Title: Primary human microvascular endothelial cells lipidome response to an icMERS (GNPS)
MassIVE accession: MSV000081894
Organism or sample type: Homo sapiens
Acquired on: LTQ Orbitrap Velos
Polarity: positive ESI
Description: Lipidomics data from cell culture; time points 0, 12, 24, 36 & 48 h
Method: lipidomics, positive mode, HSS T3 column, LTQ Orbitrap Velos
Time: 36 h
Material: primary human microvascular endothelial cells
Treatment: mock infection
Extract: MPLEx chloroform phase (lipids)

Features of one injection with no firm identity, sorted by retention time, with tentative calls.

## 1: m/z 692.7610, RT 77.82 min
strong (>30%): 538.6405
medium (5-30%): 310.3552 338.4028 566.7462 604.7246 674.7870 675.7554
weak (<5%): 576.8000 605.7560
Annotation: Likely inorganic or metal-containing ion. A better scan would help confirm this.

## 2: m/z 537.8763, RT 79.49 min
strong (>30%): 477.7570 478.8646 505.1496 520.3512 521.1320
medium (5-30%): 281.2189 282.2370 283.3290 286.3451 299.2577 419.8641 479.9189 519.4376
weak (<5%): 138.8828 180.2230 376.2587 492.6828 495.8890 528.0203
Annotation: Likely inorganic or metal-containing ion. A better scan would help confirm this.

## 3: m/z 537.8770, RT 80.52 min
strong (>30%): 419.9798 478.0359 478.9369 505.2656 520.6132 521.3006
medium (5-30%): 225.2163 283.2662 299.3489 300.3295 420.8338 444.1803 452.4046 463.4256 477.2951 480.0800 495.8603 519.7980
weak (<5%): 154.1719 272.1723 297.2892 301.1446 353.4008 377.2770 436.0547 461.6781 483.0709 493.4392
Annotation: Likely inorganic or metal-containing ion. A better scan would help confirm this.

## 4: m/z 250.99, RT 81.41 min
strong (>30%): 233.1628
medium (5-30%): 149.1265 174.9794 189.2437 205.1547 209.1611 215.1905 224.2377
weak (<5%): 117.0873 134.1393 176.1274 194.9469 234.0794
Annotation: Likely inorganic or metal-containing ion. A better scan would help confirm this.

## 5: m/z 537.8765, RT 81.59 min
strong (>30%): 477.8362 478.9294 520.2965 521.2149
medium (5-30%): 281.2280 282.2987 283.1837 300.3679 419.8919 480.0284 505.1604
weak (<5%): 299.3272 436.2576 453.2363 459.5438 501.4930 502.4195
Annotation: Likely inorganic or metal-containing ion. A better scan would help confirm this.

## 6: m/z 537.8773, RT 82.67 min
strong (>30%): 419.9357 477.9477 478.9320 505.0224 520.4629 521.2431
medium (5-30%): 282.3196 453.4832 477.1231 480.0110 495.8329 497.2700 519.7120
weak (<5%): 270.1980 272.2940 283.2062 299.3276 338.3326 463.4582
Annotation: Likely inorganic or metal-containing ion. A better scan would help confirm this.

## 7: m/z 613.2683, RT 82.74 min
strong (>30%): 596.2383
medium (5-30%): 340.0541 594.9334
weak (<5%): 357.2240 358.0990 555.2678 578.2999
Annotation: Not annotated.

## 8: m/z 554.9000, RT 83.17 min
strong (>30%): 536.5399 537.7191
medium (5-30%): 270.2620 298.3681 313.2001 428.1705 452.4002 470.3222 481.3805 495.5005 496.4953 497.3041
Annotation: Likely inorganic or metal-containing ion. A better scan would help confirm this.

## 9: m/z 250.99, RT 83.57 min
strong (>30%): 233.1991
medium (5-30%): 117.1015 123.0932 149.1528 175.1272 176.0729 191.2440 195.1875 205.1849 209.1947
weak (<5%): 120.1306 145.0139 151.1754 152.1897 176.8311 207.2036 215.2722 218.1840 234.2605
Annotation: Likely inorganic or metal-containing ion. A better scan would help confirm this.

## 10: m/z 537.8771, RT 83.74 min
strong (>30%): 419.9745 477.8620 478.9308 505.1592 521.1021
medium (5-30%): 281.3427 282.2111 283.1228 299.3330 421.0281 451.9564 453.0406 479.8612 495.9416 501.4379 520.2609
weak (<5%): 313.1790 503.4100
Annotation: Likely inorganic or metal-containing ion. A better scan would help confirm this.

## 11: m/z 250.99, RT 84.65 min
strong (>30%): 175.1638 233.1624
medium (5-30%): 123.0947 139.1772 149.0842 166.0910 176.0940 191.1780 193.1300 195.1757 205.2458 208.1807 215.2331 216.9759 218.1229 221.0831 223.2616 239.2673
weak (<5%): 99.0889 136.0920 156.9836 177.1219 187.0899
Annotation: Likely inorganic or metal-containing ion. A better scan would help confirm this.

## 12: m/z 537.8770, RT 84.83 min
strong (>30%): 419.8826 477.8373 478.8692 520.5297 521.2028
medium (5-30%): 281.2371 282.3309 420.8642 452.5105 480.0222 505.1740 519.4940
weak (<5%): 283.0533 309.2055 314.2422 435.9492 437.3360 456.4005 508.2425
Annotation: Likely inorganic or metal-containing ion. A better scan would help confirm this.

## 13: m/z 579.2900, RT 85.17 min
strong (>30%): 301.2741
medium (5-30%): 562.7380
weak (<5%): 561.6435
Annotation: Unassigned.

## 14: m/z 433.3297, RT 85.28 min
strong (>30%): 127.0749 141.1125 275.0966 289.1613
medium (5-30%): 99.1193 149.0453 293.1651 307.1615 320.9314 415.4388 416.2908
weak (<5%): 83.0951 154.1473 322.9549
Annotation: Small ions: 149.0453 C6H5N4O+, 141.1125 C6H13N4+, 127.0749 C7H11O2+.

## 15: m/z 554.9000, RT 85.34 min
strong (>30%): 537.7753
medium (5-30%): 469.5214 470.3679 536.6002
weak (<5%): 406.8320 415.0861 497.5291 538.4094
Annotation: Likely inorganic or metal-containing ion.

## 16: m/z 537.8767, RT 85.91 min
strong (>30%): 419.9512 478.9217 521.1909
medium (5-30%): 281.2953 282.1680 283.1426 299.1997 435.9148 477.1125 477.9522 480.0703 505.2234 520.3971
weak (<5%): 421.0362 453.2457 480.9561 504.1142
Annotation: Likely inorganic or metal-containing ion. A better scan would help confirm this.

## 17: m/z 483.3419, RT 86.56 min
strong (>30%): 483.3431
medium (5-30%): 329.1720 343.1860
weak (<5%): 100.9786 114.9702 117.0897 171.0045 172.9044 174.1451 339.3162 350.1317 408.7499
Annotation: No annotation.

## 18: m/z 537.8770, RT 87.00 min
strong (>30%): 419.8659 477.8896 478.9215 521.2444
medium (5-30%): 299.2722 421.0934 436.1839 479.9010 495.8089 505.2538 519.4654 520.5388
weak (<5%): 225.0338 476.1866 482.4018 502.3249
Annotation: Likely inorganic or metal-containing ion. A better scan would help confirm this.

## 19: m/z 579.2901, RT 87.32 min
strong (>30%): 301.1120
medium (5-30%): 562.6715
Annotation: Not annotated.
